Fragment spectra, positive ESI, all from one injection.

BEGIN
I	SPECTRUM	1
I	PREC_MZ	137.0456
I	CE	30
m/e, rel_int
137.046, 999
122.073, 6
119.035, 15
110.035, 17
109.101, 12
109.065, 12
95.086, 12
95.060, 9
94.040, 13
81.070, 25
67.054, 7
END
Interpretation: Mass differences fit H2O to 119.035, HCN to 110.035, HNCO to 94.040. Assigned ions: 119.035 C5H3N4+, 110.035 C4H4N3O+, 94.040 C4H4N3+. [M+H]+ of C5H4N4O, probably Hypoxanthine, Oc1ncnc2nc[nH]c12.

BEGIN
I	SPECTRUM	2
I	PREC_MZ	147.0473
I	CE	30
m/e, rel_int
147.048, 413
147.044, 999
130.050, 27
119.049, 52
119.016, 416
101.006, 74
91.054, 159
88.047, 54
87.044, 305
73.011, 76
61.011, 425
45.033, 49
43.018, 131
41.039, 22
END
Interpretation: Mass differences fit C2H4 to 119.016, C2H6O to 101.006. Tentative formulas, best first: C6H11O2S+, score 0.80. If C6H11O2S+: fragment formulas: 119.016 C4H7O2S+, 101.006 C4H5OS+, 87.044 C4H7O2+, 73.011 C3H5S+, 61.011 C2H5S+, 43.018 C2H3O+.

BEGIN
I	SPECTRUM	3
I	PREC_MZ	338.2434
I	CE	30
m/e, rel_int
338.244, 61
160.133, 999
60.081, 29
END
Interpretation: C18H32N3O3+; most likely C18H31N3O3 as [M+H]+. No structure assigned. (p = 0.83).
